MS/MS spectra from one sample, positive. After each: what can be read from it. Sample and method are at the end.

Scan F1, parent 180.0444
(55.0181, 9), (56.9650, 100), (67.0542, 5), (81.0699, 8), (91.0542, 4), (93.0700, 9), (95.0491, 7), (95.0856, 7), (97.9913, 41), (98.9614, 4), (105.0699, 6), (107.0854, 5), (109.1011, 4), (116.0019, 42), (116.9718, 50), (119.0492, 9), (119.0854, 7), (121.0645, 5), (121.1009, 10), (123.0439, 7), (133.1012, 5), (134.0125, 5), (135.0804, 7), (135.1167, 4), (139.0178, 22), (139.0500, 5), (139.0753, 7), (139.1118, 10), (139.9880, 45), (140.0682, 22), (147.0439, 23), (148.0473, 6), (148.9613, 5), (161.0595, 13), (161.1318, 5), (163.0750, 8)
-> Fragments with one fitting formula: 105.0699 C8H9+, 55.0181 C3H3O+. No confident formula. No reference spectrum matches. Retention time: 355 s.

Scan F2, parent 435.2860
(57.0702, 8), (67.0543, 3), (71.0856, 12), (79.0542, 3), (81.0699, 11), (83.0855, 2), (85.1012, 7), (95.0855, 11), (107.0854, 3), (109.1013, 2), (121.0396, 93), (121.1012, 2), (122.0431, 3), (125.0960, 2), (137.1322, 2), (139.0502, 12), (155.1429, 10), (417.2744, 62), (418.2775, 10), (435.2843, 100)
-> Precursor loses H2O to 417.2744. Formula candidates: C24H39N2O5+ (91% of fragment height). If C24H39N2O5+: fragments: 417.2744 C24H37N2O4+, 155.1429 C10H19O+, 139.0502 C6H7N2O2+, 121.0396 C6H5N2O+, 95.0855 C7H11+, 85.1012 C6H13+, 81.0699 C6H9+, 71.0856 C5H11+, 57.0702 C4H9+. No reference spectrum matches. Retention time: 354 s.

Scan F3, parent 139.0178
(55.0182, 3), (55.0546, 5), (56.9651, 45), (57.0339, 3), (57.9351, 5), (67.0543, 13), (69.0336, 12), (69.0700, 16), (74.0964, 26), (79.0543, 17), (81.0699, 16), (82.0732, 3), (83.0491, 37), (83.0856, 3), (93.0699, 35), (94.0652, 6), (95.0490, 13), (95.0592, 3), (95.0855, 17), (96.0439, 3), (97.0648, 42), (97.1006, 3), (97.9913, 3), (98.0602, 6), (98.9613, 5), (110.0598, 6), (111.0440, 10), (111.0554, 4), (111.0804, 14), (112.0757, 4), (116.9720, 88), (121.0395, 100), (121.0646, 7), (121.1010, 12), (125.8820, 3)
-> No confident formula. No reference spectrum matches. Retention time: 375 s.

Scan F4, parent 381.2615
(55.0547, 3) C4H7+, (57.0703, 2) C4H9+, (59.0494, 3) C3H7O+, (67.0545, 2) C5H7+, (69.0700, 4) C5H9+, (71.0856, 4) C5H11+, (81.0698, 5) C6H9+, (85.0650, 2) C5H9O+, (89.0598, 3), (93.0701, 3) C7H9+, (95.0855, 7) C7H11+, (97.1013, 3) C7H13+, (99.0443, 3) C5H7O2+, (99.0804, 3) C6H11O+, (101.0600, 2) C5H9O2+, (105.0702, 2) C8H9+, (107.0855, 4) C8H11+, (109.0651, 3) C7H9O+, (109.1012, 5) C8H13+, (119.0860, 3) C9H11+, (121.1014, 4) C9H13+, (123.0803, 4) C8H11O+, (125.0963, 3) C8H13O+, (133.1014, 3) C10H13+, (135.0807, 3) C9H11O+, (135.1174, 3) C10H15+, (137.0964, 2) C9H13O+, (145.1016, 2) C11H13+, (149.0963, 2) C10H13O+, (171.0627, 17) C6H12NaO4+, (173.0787, 4) C6H14NaO4+, (340.1118, 4), (345.2440, 2), (347.2587, 2), (363.2585, 3), (381.2631, 100) C20H38NaO5+ (precursor)
-> Tentative composition C20H38NaO5+. A better scan would help confirm this. (p = 0.73). Retention time: 356 s.

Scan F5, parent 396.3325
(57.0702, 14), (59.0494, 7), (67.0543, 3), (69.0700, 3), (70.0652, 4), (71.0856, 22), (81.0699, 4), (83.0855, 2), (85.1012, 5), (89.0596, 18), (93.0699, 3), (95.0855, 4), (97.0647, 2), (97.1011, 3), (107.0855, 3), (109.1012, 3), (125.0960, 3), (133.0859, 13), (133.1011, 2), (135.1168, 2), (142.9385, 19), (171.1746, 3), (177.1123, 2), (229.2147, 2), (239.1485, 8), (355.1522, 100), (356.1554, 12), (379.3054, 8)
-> Composition C20H46NO6+; not identified further. Some main peaks are unassigned, so the spectrum may be mixed. Retention time: 384 s.

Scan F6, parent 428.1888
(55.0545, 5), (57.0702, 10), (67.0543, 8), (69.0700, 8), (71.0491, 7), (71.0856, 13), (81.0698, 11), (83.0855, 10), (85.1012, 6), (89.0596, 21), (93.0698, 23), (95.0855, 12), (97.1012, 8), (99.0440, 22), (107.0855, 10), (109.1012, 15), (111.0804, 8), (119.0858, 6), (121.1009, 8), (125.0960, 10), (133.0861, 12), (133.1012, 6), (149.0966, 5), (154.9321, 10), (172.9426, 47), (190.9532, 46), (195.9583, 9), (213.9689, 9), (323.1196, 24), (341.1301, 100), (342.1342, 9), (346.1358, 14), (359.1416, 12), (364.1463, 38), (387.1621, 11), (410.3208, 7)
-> Fragments with one fitting formula: 149.0966 C10H13O+, 133.1012 C10H13+, 133.0861 C6H13O3+, 125.0960 C8H13O+, 121.1009 C9H13+, 119.0858 C9H11+, 111.0804 C7H11O+, 109.1012 C8H13+, 107.0855 C8H11+, 99.0440 C5H7O2+, 97.1012 C7H13+, 95.0855 C7H11+, 93.0698 C7H9+, 89.0596 C4H9O2+, 85.1012 C6H13+, 83.0855 C6H11+, 81.0698 C6H9+, 71.0856 C5H11+, 71.0491 C4H7O+, 69.0700 C5H9+, 67.0543 C5H7+, 57.0702 C4H9+, 55.0545 C4H7+. Possible markers: 89.0596 (polyethylene glycol unit). No confident formula. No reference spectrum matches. Retention time: 373 s.

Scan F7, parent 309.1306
(57.0702, 22) C4H9+, (71.0855, 27) C5H11+, (72.0888, 2), (81.0698, 2), (83.0855, 3), (85.1011, 25) C6H13+, (86.1044, 2), (89.0596, 96) C4H9O2+, (90.0629, 5), (95.0855, 3), (99.1169, 2), (107.0702, 6) C4H11O3+, (130.0862, 6), (133.0858, 25) C6H13O3+ (C8H9NaO3 lost), (134.0893, 2), (151.0964, 73) C6H15O4+ (C8H7NaO2 lost), (152.0998, 6), (165.0907, 3), (193.1222, 4) C12H17O2+ (C2H5NaO4 lost), (229.2160, 2), (291.1980, 7), (291.2529, 26), (292.2561, 7), (309.1304, 100) C14H22NaO6+ (precursor)
-> C14H22NaO6+; most likely C14H22O6 as [M+Na]+. No structure assigned. Another ion of the same compound would help confirm this. (p = 0.70). Retention time: 389 s.

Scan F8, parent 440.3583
(55.0546, 5) C4H7+, (57.0702, 39) C4H9+, (59.0494, 19) C3H7O+, (67.0542, 5) C5H7+, (69.0699, 9) C5H9+, (71.0856, 50) C5H11+, (81.0698, 9) C6H9+, (83.0855, 8) C6H11+, (85.1011, 24) C6H13+, (87.0441, 6) C4H7O2+, (89.0596, 100) C4H9O2+, (93.0697, 4) C7H9+, (95.0855, 11) C7H11+, (97.0650, 3), (97.1012, 7) C7H13+, (107.0702, 4), (107.0854, 7) C8H11+, (109.1012, 7) C8H13+, (117.0911, 4), (119.0855, 5) C9H11+, (121.1012, 5) C9H13+, (125.0960, 7) C8H13O+, (130.0861, 6), (133.0859, 65) C6H13O3+, (135.1169, 4) C10H15+, (147.1169, 3), (149.1326, 3), (177.1120, 25) C8H17O4+, (189.1120, 3), (195.1226, 5) C8H19O5+, (229.2158, 5) C14H29O2+, (239.1487, 3), (283.1747, 32) C12H27O7+ (C10H23N lost), (322.3115, 3), (423.3319, 26) C22H47O7+ (NH3 lost), (424.3354, 3)
-> Tentatively CCCCCCCCCCOCCOCCOCCOCCOCCOCCO or a related isomer (C22H46O7, [M+NH4]+). (p = 0.61). Retention time: 384 s.
Candidates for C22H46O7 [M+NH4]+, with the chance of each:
  CCCCCCCCCCOCCOCCOCCOCCOCCOCCO: 61%
  CC(C)CCCCCCCOCCOCCOCCOCCOCCOCCO: 6%
  something else: 33%

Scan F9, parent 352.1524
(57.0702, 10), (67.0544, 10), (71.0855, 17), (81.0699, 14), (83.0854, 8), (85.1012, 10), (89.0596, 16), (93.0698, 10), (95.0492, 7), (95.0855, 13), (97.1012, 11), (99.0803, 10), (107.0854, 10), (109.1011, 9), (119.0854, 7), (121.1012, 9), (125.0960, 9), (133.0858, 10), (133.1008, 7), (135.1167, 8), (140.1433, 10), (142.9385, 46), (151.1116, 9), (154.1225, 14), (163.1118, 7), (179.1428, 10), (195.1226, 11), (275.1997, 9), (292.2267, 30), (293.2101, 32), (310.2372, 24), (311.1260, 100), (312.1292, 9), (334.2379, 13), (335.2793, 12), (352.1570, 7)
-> Fragments with one fitting formula: 163.1118 C11H15O+, 154.1225 C9H16NO+, 151.1116 C10H15O+, 140.1433 C9H18N+, 135.1167 C10H15+, 133.1008 C10H13+, 133.0858 C6H13O3+, 125.0960 C8H13O+, 121.1012 C9H13+, 119.0854 C9H11+, 109.1011 C8H13+, 107.0854 C8H11+, 99.0803 C6H11O+, 97.1012 C7H13+, 95.0855 C7H11+, 95.0492 C6H7O+, 93.0698 C7H9+, 89.0596 C4H9O2+, 85.1012 C6H13+, 83.0854 C6H11+, 81.0699 C6H9+, 71.0855 C5H11+, 67.0544 C5H7+, 57.0702 C4H9+. Possible markers: 89.0596 (polyethylene glycol unit). No confident formula. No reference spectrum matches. Retention time: 376 s.

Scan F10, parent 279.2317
(55.0546, 12) C4H7+, (57.0702, 72) C4H9+, (67.0543, 46) C5H7+, (69.0699, 26) C5H9+, (71.0856, 56) C5H11+, (79.0543, 12) C6H7+, (81.0699, 98) C6H9+ (C12H22O2 lost), (83.0855, 21) C6H11+ (C12H20O2 lost), (93.0699, 32) C7H9+ (C11H22O2 lost), (95.0855, 74) C7H11+ (C11H20O2 lost), (99.0803, 17) C6H11O+ (C12H20O lost), (105.0699, 14) C8H9+ (C10H22O2 lost), (107.0855, 35) C8H11+ (C10H20O2 lost), (109.0648, 12) C7H9O+ (C11H22O lost), (109.1012, 45) C8H13+ (C10H18O2 lost), (119.0856, 14) C9H11+ (C9H20O2 lost), (121.1011, 39) C9H13+ (C9H18O2 lost), (123.0802, 14) C8H11O+ (C10H20O lost), (123.1167, 34) C9H15+ (C9H16O2 lost), (127.1117, 25) C8H15O+ (C10H16O lost), (133.1013, 15) C10H13+ (C8H18O2 lost), (135.0805, 15) C9H11O+ (C9H20O lost), (135.1167, 31) C10H15+ (C8H16O2 lost), (137.1329, 12) C10H17+ (C8H14O2 lost), (141.1274, 55) C9H17O+ (C9H14O lost), (145.1012, 12) C11H13+ (C7H18O2 lost), (147.1165, 12) C11H15+ (C7H16O2 lost), (149.0232, 83), (149.0957, 15) C10H13O+ (C8H18O lost), (149.1324, 12) C11H17+ (C7H14O2 lost), (163.1116, 13) C11H15O+ (C7H16O lost), (181.1221, 20) C11H17O2+ (C7H14 lost), (243.2097, 15) C18H27+ (2 H2O lost), (261.1866, 16), (261.2209, 28) C18H29O+ (H2O lost), (279.2317, 100) C18H31O2+ (precursor)
-> Tentatively the lipid FA 18:2;O (C18H32O3, [M+H-H2O]+). (p = 0.53). Retention time: 352 s.

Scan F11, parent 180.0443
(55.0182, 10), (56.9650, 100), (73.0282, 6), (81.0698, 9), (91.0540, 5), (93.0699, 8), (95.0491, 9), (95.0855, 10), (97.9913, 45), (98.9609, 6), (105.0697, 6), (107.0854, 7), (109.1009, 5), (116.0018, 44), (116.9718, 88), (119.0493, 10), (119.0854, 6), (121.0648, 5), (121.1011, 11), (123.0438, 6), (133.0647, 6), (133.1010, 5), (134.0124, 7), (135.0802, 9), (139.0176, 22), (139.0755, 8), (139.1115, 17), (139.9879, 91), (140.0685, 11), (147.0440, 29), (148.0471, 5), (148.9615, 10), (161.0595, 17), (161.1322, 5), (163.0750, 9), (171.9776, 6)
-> Fragments with one fitting formula: 105.0697 C8H9+, 73.0282 C3H5O2+, 55.0182 C3H3O+. No confident formula. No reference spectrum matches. Retention time: 377 s.

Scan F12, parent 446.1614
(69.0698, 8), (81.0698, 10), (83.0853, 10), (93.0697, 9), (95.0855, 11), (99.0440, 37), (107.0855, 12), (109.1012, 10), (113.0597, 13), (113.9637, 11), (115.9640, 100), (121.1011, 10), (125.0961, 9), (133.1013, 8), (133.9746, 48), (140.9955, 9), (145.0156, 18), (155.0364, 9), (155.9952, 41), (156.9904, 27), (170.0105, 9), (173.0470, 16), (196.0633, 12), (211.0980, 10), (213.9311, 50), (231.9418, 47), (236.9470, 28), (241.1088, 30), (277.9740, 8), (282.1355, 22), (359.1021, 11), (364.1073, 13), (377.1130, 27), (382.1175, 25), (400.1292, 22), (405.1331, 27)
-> Fragments with one fitting formula: 133.1013 C10H13+, 125.0961 C8H13O+, 121.1011 C9H13+, 113.0597 C6H9O2+, 109.1012 C8H13+, 107.0855 C8H11+, 99.0440 C5H7O2+, 95.0855 C7H11+, 93.0697 C7H9+, 83.0853 C6H11+, 81.0698 C6H9+, 69.0698 C5H9+. No confident formula. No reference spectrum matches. Retention time: 364 s.

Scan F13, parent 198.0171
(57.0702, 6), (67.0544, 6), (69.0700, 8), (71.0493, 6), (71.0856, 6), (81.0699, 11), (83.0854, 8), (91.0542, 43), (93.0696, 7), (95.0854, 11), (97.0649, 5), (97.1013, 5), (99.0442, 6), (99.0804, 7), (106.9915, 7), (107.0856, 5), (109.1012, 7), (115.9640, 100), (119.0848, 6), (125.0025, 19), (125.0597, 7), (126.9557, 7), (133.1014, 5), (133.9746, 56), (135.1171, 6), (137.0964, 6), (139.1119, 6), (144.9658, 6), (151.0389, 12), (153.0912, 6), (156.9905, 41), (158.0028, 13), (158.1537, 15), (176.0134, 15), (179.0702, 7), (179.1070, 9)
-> No confident formula. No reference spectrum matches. Retention time: 376 s.

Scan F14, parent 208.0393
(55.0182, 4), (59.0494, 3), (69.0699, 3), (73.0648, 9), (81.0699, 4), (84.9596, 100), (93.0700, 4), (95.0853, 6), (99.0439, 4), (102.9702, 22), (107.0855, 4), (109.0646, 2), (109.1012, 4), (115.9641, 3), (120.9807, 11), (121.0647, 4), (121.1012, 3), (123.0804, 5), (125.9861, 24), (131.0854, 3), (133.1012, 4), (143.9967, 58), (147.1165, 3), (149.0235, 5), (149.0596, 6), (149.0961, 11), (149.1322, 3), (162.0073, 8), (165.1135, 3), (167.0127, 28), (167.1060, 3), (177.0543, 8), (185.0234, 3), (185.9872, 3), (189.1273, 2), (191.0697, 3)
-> Likely calcium adduct ion: CaC7H10N3O2+. (p = 0.63). Retention time: 378 s.

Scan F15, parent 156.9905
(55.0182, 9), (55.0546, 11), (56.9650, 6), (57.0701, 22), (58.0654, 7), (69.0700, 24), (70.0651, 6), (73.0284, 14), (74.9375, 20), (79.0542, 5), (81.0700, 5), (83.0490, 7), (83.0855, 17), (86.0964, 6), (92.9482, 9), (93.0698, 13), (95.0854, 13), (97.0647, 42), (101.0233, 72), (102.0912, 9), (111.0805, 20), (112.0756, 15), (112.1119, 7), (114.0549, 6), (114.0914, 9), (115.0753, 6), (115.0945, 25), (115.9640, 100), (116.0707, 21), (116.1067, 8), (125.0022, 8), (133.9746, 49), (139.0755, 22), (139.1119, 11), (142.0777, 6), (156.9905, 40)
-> Fragments with one fitting formula: 73.0284 C3H5O2+. No confident formula. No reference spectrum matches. Retention time: 374 s.

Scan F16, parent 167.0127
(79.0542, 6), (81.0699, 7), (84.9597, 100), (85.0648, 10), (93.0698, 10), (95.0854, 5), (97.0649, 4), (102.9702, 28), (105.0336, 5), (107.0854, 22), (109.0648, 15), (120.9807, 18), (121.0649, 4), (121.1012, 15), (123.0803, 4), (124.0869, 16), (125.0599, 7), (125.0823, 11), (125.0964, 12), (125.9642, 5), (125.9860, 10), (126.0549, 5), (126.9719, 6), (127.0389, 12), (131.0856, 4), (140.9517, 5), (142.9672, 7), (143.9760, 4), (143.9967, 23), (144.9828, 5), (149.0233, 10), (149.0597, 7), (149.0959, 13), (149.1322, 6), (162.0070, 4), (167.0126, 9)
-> Likely calcium adduct ion: CaC5H7N2O2+. (p = 0.54). Retention time: 384 s.

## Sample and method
Source given for the study: built environment
Instrument: Q Exactive
Study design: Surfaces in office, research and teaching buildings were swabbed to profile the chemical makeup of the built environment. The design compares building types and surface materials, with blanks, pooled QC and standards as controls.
Method: C18 positive ESI Q Exactive Plus
Setting: office building
Material: metal surface swab
Surface location: door_handle_labOrOffice
Extract: 50% ethanol
Dataset: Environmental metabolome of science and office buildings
Keywords: built environment
